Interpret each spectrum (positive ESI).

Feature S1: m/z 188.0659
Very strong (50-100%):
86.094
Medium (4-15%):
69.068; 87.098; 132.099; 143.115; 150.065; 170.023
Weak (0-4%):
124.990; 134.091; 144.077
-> Ion formula C9H11NNaO2+; adduct and structure open. This ion alone may not settle the call. Much of the strong signal is not assigned to this ion. Observed at 29 s.

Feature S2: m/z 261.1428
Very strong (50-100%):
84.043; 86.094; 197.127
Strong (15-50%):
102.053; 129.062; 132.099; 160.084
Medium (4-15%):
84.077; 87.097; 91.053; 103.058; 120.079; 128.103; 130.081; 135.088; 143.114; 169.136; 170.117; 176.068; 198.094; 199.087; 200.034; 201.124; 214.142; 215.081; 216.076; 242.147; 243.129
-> Best ion formula, uncertain: C11H21N2O5+. This scan alone may not settle the call. Observed at 33 s.

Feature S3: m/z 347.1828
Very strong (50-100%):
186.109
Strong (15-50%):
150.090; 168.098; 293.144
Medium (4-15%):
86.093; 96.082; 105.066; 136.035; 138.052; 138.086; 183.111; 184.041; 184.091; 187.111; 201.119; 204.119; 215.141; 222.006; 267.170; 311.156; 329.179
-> Best ion formula, uncertain: C20H27O5+. This spectrum alone may not be enough to confirm it. Much of the strong signal is not assigned to this ion. Observed at 39 s.

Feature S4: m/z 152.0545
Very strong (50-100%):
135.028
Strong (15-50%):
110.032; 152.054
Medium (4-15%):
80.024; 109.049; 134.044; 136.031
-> Best ion formula, uncertain: C5H6N5O+. This scan alone may not settle the call. Observed at 41 s.

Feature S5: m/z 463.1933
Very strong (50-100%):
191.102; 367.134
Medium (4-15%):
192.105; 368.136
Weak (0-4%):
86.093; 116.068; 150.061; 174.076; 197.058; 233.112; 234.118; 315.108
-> [M+H]+ of C20H26N6O7; a weak lead is O=C(O)C1OC(Nc2nc(NC3CC3)c3ncn(C4C=CC(CO)C4)c3n2)C(O)C(O)C1O or something close to it. Estimated probability 0.51. Observed at 43 s.
Peaks:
  367.134 C14H19N6O6+ loss of C6H8O
Candidates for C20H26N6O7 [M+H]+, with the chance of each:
  O=C(O)C1OC(Nc2nc(NC3CC3)c3ncn(C4C=CC(CO)C4)c3n2)C(O)C(O)C1O, p=0.41
  abacavir 5'-glucuronide, Nc1nc(NC2CC2)c2ncn(C3C=CC(COC4OC(C(=O)O)C(O)C(O)C4O)C3)c2n1, p=0.24
  not listed, p=0.35

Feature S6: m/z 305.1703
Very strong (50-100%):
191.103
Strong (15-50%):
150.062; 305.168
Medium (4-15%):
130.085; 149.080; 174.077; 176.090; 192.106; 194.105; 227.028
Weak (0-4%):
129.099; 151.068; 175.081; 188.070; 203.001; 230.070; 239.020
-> Best ion formula, uncertain: C14H21N6O2+. Estimated probability 0.65. Observed at 64 s.
Peaks:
  174.077 C8H8N5+
  191.103 C8H11N6+
Candidates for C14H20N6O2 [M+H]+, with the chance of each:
  Nc1nc(NC2CC2)c2ncn(C3CC(O)C(CO)C3)c2n1, p=0.10
  Nc1nc(NC2CC2)c2ncn(C3CC(CO)CC3O)c2n1, p=0.04
  not listed, p=0.86

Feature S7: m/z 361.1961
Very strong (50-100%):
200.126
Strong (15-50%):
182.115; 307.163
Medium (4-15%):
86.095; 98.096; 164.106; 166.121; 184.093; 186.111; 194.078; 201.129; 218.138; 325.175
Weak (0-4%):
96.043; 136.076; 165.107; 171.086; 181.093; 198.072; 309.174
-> Best ion formula, uncertain: C16H29N2O7+. This scan alone may not settle the call. Observed at 72 s.

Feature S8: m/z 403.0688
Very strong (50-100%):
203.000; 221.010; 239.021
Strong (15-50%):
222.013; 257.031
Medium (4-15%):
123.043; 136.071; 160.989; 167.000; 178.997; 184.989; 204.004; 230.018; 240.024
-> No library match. Ranked ion formulas (unconfirmed): C17H15N4O6S+, score 0.08. Observed at 86 s.

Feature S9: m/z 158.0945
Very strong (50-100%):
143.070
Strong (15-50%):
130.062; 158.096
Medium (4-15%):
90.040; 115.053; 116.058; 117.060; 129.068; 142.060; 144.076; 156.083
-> Ion formula C11H12N+; adduct and structure open. This scan alone may not settle the call. Much of the strong signal is not assigned to this ion. Observed at 101 s.

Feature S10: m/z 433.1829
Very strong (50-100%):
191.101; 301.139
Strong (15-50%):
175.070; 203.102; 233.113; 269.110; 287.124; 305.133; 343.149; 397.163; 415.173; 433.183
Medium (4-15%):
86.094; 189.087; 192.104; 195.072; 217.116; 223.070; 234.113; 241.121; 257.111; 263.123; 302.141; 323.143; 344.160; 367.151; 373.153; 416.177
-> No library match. Formula: undetermined. Neutral losses: H2O to 415.173, 2 H2O to 397.163. Observed at 141 s.

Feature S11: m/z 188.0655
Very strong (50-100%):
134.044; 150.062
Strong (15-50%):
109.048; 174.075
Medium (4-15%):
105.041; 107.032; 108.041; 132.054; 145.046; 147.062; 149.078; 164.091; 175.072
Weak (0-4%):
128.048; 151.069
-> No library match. Formula: undetermined. Low-mass fragments fit 109.048 C3H9O4+, 107.032 C3H7O4+. Observed at 145 s.

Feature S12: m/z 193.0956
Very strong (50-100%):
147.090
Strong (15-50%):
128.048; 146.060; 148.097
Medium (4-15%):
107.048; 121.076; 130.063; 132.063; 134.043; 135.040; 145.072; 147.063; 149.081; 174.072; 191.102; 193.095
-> Best ion formula, uncertain: C10H13N2O2+. This spectrum alone may not be enough to confirm it. Observed at 149 s.

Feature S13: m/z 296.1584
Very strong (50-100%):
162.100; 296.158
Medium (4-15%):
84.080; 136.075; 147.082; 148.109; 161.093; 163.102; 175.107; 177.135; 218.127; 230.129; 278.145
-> Ion C14H22N3O4+, likely [M+H]+ of C14H21N3O4; structure open. Estimated probability 0.78. Observed at 151 s.
Peaks:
  84.080 C5H10N+
  136.075 C8H10NO+
  148.109 C5H14N3O2+
  175.107 C7H15N2O3+
  230.129 C13H16N3O+ loss of CH6O3
  296.158 C14H22N3O4+ (precursor)
Candidates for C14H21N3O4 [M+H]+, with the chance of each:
  Cc1cc2nc(N)n(CC(O)C(O)C(O)CO)c2cc1C (in silico), p=0.19
  not listed, p=0.81

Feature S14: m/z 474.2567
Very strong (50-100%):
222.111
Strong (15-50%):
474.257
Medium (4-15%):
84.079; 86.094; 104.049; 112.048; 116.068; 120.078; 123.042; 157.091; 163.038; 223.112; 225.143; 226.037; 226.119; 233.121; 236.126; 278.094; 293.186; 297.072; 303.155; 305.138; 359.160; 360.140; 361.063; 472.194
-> Best ion formula, uncertain: C25H36N3O6+. Estimated probability 0.65. Observed at 160 s.
Peaks:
  104.049 C7H6N+
  163.038 C9H7O3+
  222.111 C12H16NO3+
  225.143 C8H21N2O5+
  226.119 C10H16N3O3+
  293.186 C16H25N2O3+
  303.155 C13H23N2O6+
  305.138 C17H21O5+
  359.160 C19H23N2O5+
  474.257 C25H36N3O6+ (precursor)
Candidates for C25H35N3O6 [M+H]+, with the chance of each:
  Di-dihydrocaffeoyl spermidine, O=C(CCc1ccc(O)c(O)c1)NCCCCNCCCNC(=O)CCc1ccc(O)c(O)c1, p=0.30
  NCCCCN(CCCNC(=O)CCc1ccc(O)c(O)c1)C(=O)CCc1ccc(O)c(O)c1, p=0.06
  NCCCN(CCCCNC(=O)CCc1ccc(O)c(O)c1)C(=O)CCc1ccc(O)c(O)c1, p=0.04
  not listed, p=0.60

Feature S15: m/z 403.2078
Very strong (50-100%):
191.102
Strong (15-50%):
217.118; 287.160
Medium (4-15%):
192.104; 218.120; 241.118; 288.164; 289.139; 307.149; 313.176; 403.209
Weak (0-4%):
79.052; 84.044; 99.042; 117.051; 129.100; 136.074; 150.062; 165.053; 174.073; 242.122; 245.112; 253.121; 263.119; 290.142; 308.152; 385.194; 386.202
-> Ion C19H27N6O4+, likely [M+H]+ of C19H26N6O4; structure open. Estimated probability 0.77. Observed at 164 s.
Peaks:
  191.102 C7H15N2O4+
  287.160 C14H19N6O+
  289.139 C13H17N6O2+
  307.149 C13H19N6O3+ loss of C6H8O
  313.176 C16H21N6O+ loss of C3H6O3
  403.209 C19H27N6O4+ (precursor)

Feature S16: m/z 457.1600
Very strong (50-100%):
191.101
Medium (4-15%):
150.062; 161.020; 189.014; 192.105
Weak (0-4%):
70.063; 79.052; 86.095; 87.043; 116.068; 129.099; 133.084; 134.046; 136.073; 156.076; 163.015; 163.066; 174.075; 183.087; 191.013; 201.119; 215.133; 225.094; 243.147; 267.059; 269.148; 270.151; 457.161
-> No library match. Formula: undetermined. Observed at 179 s.

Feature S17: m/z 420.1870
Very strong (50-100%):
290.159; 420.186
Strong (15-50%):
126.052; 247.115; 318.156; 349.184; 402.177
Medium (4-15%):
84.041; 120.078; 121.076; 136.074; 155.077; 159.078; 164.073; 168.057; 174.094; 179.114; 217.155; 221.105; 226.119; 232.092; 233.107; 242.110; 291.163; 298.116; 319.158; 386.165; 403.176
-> Best ion formula, uncertain: C19H26N5O6+. Estimated probability 0.56. Observed at 180 s.
Peaks:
  120.078 C3H10N3O2+
  121.076 C7H9N2+
  179.114 C5H15N4O3+
  217.155 C10H21N2O3+
  226.119 C10H16N3O3+
  232.092 C8H14N3O5+
  233.107 C16H13N2+
  242.110 C5H16N5O6+
  318.156 C15H20N5O3+
  402.177 C19H24N5O5+ loss of H2O
  420.186 C19H26N5O6+ (precursor)
Candidates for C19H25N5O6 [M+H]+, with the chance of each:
  COc1cc2nc(N3CCN(C(=O)C(=O)C(O)CCO)CC3)nc(N)c2cc1OC (in silico), p=0.06
  COc1cc2nc(N3CCN(C(=O)C(O)CCC(=O)O)CC3)nc(N)c2cc1OC, p=0.06
  COc1cc2nc(N3CCN(C(=O)C(=O)CC(O)CO)CC3)nc(N)c2cc1OC (in silico), p=0.04
  not listed, p=0.84

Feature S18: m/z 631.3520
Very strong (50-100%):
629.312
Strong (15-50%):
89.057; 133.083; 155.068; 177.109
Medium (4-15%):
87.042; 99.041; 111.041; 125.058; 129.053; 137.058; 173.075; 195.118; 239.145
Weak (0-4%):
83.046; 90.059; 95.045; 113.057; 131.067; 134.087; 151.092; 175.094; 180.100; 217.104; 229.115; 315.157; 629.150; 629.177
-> Best ion formula, uncertain: C28H55O15+. This scan alone may not settle the call. Much of the strong signal is not assigned to this ion. Observed at 201 s.

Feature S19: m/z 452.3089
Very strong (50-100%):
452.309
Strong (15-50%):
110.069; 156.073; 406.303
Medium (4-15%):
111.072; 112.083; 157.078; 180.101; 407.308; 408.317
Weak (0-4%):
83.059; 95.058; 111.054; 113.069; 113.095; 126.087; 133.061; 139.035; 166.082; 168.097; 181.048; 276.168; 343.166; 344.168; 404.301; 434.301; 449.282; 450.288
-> Best ion formula, uncertain: C24H42N3O5+. This scan alone may not settle the call. Observed at 254 s.

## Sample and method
Source: Homo sapiens
Mass spectrometer: maXis
Preparation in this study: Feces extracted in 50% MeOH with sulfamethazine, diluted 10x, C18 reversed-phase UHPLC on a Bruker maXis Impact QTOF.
Run details: clinical group: HIV infection with opioid and methamphetamine addiction; extract: 50% methanol; material: feces; treatment: no buffer; method: C18 RP-UHPLC, Bruker maXis Impact
Title: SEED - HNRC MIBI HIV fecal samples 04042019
Tags: CMI, SEED, HIV, fecal, Human
MassIVE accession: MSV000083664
